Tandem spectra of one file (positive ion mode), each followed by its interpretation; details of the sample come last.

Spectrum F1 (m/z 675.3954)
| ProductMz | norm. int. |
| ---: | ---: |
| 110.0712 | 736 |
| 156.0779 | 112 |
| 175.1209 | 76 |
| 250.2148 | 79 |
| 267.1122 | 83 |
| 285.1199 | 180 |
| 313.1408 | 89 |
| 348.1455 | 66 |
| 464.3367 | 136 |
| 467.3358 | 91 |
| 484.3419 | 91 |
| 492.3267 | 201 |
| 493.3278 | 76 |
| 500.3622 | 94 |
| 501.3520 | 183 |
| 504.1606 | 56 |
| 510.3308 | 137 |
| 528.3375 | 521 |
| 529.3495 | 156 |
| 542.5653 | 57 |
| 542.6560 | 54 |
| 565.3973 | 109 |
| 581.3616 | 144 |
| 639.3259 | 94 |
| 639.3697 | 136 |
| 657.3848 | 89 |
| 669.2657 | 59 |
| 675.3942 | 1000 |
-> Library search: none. No formula scored well. Neutral losses: H2O to 657.3848. tR 3.4 min.

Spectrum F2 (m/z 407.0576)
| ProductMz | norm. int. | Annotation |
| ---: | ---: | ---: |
| 138.0526 | 180 | C5H9NNaO2+ |
| 145.9399 | 36 |  |
| 148.0450 | 74 | C5H10NO2S+ |
| 159.0934 | 36 | C10H11N2+ |
| 163.9557 | 52 |  |
| 164.0025 | 46 | C4H6NO4S+ |
| 182.0439 | 138 | C6H9NNaO4+ |
| 185.0760 | 42 |  |
| 192.0349 | 61 | C6H10NO4S+ |
| 208.0500 | 34 |  |
| 214.0160 | 391 |  |
| 215.0221 | 61 |  |
| 216.0320 | 757 |  |
| 217.0335 | 64 |  |
| 218.0302 | 55 |  |
| 231.1151 | 105 |  |
| 232.9804 | 39 | C4H9O7S2+ |
| 245.9895 | 108 |  |
| 246.9943 | 56 |  |
| 248.0072 | 120 | C8H10NO4S2+ |
| 272.0045 | 64 |  |
| 289.0309 | 695 |  |
| 290.0161 | 92 |  |
| 291.0262 | 59 |  |
| 292.1652 | 58 |  |
| 294.9749 | 38 |  |
| 361.0126 | 141 | C10H14N2NaO7S2+ (C2H6O lost) |
| 407.0569 | 1000 | C12H20N2NaO8S2+ precursor |
-> Tentative composition C12H20N2NaO8S2+. This ion alone may not settle the call. Estimated probability 0.62. tR 3.3 min.

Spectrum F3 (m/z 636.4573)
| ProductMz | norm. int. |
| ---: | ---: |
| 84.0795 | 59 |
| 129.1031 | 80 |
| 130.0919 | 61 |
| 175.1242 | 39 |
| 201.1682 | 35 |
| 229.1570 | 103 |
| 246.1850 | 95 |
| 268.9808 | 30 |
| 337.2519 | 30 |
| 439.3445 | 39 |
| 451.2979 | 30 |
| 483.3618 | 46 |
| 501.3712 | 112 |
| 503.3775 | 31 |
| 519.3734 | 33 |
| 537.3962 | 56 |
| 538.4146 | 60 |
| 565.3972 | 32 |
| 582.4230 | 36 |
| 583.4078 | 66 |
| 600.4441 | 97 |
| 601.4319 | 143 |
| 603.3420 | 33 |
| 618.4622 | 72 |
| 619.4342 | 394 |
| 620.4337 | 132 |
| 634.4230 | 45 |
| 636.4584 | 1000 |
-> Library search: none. No formula scored well. Neutral losses: NH3 to 619.4342, 2 H2O to 600.4441. tR 3.6 min.

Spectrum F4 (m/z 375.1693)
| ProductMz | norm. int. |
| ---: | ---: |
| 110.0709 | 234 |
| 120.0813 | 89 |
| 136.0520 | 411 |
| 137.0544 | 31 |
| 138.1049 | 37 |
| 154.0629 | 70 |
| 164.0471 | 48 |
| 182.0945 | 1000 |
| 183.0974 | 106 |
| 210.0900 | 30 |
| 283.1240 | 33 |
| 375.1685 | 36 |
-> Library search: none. Tentative formulas, best first: C15H27N4O5S+ (score 0.12, explains 92%). tR 2.9 min.

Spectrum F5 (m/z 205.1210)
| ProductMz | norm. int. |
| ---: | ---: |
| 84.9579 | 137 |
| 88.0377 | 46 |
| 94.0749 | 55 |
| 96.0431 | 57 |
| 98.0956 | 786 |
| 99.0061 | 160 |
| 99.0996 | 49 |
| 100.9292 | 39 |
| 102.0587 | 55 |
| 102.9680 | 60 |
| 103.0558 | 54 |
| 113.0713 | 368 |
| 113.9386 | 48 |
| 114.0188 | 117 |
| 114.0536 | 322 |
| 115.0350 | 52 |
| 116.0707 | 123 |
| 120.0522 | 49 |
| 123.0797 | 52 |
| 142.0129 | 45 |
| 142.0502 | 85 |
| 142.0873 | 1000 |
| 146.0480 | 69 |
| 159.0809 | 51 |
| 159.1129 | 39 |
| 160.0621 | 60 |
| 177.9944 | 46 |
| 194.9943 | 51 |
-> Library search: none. No formula scored well. By mass alone: 98.0956 C6H12N+. tR 1.4 min.

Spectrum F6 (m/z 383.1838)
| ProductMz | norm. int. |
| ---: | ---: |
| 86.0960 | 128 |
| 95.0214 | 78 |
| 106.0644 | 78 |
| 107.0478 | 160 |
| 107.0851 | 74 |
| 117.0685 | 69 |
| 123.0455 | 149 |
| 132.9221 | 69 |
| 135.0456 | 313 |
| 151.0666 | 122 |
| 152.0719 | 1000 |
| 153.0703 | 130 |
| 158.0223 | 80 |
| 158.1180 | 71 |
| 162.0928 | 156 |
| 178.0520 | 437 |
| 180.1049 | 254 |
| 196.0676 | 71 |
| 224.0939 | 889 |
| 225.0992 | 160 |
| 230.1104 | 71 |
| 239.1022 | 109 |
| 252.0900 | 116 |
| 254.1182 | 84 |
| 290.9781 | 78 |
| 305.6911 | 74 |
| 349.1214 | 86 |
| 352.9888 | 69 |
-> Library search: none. No formula scored well. Neutral losses: C8H13NO5 to 180.1049. By mass alone: 86.0960 C5H12N+. tR 3.6 min.

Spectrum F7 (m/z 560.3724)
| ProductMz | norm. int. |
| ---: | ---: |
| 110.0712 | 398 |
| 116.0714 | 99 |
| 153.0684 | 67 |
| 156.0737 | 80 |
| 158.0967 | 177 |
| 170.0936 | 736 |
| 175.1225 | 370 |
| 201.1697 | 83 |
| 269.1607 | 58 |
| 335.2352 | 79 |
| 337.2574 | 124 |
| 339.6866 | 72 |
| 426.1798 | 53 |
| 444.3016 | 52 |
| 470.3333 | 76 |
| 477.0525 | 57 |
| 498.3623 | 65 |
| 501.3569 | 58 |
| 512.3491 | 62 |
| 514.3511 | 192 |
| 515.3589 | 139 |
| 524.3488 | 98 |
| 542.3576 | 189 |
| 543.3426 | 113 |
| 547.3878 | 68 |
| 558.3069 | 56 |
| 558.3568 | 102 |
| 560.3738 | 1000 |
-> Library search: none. Tentative formulas, best first: C31H50N3O6+ (score 0.22, explains 85%). Neutral losses: CH3NO to 515.3589. By mass alone: 116.0714 C5H10NO2+. tR 3.6 min.

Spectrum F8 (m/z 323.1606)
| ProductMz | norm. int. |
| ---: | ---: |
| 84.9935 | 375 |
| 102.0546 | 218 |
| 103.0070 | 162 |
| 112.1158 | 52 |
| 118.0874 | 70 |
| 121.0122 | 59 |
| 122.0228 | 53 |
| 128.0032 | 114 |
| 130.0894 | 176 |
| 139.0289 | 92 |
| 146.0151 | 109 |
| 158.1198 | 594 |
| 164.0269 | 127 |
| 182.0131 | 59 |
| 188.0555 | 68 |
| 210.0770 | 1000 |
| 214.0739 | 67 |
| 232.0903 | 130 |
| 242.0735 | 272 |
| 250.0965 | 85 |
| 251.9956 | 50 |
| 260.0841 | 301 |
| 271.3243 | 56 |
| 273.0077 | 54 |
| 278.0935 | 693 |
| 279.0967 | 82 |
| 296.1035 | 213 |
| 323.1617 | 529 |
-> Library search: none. Tentative formulas, best first: C16H23N2O5+ (score 0.19, explains 77%). By mass alone: 118.0874 C5H12NO2+, 102.0546 C4H8NO2+. tR 3.7 min.

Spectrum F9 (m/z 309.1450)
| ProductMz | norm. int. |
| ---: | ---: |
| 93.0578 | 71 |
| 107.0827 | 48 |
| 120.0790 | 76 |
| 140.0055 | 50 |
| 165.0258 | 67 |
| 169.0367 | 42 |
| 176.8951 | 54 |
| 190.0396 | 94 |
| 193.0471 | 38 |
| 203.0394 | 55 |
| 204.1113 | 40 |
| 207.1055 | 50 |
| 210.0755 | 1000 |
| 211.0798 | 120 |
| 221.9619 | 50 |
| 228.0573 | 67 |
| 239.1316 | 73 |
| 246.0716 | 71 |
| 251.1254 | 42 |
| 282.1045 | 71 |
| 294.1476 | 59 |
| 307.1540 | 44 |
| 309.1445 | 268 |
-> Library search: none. Tentative formulas, best first: C15H21N2O5+ (score 0.13, explains 53%). tR 3.3 min.

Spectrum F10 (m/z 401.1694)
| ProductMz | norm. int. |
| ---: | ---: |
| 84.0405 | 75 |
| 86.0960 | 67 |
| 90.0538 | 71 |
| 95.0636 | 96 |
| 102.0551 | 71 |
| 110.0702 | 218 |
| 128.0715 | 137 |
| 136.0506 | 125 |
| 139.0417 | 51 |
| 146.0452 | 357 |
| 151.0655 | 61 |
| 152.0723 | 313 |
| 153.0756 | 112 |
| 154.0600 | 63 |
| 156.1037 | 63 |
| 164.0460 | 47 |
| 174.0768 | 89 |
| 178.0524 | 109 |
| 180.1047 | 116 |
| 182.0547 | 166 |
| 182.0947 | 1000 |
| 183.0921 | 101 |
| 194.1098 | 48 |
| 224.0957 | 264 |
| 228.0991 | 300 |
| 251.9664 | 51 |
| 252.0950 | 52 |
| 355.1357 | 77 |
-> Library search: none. Tentative formulas, best first: C21H25N2O6+ (score 0.28, explains 87%). By mass alone: 102.0551 C4H8NO2+, 90.0538 C3H8NO2+, 86.0960 C5H12N+. tR 2.7 min.

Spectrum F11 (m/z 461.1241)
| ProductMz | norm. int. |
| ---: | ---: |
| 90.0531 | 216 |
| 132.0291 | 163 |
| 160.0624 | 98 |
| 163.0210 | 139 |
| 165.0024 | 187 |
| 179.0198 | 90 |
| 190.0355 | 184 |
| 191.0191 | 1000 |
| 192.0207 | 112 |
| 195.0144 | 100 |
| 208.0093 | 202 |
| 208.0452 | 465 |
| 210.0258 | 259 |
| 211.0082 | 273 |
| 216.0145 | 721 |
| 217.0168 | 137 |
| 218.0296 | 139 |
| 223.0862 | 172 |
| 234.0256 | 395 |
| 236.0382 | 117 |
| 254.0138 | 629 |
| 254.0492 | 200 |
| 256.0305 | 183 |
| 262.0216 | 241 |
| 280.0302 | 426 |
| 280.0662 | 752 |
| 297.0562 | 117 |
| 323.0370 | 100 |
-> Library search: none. Tentative formulas, best first: C18H25N2O10S+ (score 0.08, explains 96%). tR 3.2 min.

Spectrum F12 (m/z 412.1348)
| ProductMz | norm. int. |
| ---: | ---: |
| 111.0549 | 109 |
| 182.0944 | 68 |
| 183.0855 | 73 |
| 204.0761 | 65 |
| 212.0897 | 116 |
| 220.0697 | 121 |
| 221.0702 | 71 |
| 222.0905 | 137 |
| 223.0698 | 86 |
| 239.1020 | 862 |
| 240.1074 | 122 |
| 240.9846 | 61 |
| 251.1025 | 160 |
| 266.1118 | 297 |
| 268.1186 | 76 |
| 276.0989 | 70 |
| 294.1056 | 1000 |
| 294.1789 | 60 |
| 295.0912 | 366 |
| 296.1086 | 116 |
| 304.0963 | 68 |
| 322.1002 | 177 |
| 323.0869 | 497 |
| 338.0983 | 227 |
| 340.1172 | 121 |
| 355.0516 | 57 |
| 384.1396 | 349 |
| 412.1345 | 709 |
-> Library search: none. Tentative formulas, best first: C17H22N3O9+ (score 0.22, explains 100%). Neutral losses: CO to 384.1396. tR 3.6 min.

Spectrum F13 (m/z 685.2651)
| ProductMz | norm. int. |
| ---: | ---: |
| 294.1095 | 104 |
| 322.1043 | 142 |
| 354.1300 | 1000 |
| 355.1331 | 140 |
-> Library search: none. Tentative formulas, best first: C39H41O11+ (score 0.10, explains 96%). tR 3.2 min.

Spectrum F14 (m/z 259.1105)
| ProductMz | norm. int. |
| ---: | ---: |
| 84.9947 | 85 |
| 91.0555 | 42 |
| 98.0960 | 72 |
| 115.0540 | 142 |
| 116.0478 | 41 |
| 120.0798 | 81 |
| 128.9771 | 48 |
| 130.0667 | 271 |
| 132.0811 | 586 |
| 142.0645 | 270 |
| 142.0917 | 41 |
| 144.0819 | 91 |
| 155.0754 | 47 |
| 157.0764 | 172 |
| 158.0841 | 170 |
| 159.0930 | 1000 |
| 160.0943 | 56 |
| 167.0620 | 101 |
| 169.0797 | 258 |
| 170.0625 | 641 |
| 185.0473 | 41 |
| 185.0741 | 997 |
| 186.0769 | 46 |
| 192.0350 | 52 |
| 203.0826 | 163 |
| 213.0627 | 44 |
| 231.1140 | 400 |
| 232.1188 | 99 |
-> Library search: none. Tentative formulas, best first: C14H15N2O3+ (score 0.08, explains 86%). Neutral losses: C5H7NO3 to 130.0667. By mass alone: 98.0960 C6H12N+. tR 4.0 min.

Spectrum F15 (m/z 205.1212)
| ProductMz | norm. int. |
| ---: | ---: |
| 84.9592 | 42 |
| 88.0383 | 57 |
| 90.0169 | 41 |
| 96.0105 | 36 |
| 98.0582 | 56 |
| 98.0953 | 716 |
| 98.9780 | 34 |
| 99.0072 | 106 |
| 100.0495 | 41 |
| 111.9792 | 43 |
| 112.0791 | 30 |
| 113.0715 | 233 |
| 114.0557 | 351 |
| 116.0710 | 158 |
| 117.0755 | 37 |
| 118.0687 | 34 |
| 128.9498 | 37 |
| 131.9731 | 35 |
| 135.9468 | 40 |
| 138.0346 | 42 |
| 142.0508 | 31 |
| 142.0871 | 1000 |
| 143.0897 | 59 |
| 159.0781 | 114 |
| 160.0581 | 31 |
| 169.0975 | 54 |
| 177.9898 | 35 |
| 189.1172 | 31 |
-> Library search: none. No formula scored well. By mass alone: 98.0953 C6H12N+. tR 1.4 min.

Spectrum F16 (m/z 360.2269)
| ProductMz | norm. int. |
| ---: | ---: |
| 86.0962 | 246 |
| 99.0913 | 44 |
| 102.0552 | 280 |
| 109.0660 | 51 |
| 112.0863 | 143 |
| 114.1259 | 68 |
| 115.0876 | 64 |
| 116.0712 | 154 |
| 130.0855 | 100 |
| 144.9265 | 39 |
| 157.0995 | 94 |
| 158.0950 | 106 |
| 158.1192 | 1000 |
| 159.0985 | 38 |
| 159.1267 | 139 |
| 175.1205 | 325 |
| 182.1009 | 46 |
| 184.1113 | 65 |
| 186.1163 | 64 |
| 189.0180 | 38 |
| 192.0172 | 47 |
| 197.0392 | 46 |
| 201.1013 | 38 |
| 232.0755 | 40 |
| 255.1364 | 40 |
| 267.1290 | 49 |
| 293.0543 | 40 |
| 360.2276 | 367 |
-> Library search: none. Tentative formulas, best first: C20H30N3O3+ (score 0.14, explains 90%). By mass alone: 116.0712 C5H10NO2+, 115.0876 C5H11N2O+, 102.0552 C4H8NO2+, 86.0962 C5H12N+. tR 2.8 min.

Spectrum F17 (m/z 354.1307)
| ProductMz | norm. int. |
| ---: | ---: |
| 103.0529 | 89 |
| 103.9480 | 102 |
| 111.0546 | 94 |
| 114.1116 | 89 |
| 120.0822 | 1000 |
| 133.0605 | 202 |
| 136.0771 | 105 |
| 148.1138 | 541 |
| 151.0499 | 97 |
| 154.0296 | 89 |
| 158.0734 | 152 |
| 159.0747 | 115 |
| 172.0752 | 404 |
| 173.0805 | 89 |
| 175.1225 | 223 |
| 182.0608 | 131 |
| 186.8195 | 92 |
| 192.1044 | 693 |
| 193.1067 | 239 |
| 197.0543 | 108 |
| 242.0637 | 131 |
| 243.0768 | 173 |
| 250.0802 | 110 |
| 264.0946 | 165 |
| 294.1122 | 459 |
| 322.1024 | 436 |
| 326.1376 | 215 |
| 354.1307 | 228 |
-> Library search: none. Tentative formulas, best first: C15H20N3O7+ (score 0.42, explains 90%). Neutral losses: CO to 326.1376, C2H4O2 to 294.1122. tR 3.2 min.

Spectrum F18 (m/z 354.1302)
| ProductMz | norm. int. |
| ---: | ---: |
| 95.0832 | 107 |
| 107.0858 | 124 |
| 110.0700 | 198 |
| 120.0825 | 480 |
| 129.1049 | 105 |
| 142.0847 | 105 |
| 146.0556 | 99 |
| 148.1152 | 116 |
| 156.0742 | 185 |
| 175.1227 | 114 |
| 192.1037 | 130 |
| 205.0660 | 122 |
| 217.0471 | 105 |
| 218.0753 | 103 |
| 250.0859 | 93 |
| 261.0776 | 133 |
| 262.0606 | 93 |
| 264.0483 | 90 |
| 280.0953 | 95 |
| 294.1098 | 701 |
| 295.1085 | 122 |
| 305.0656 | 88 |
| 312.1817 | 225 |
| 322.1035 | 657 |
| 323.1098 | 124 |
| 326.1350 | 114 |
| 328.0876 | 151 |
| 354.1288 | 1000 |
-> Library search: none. No formula scored well. Neutral losses: CO to 326.1350, CH4O to 322.1035, C2H4O2 to 294.1098. By mass alone: 129.1049 C6H13N2O+. tR 3.2 min.

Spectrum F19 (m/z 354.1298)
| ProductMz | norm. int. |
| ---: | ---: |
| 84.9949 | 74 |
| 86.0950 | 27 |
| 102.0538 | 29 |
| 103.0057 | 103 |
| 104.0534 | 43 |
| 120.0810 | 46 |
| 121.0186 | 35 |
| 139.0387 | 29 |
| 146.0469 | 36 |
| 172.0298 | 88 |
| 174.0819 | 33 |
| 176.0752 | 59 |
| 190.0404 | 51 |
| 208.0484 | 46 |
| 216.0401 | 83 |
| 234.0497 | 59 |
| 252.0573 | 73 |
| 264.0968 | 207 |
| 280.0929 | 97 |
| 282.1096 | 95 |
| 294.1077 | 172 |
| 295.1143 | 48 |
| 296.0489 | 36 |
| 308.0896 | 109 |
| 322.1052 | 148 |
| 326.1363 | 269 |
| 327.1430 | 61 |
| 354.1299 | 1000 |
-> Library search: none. Tentative formulas, best first: C16H21FN3O3S+ (score 0.21, explains 96%). Neutral losses: CO to 326.1363, CH4O to 322.1052, C2H6O to 308.0896, C2H4O2 to 294.1077. By mass alone: 102.0538 C4H8NO2+. tR 3.2 min.

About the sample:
Acquired on: maXis
Sample: material: synthetic conjugated bile acid mixture (bile acids CA, CDCA, DCA, HDCA, UDCA, muricholic acids with amino acids); run type: standard; method: maXis Q-ToF LC-MS/MS
Dataset: Synthetic Conjugated Bile Acid Mixtures qtof
MassIVE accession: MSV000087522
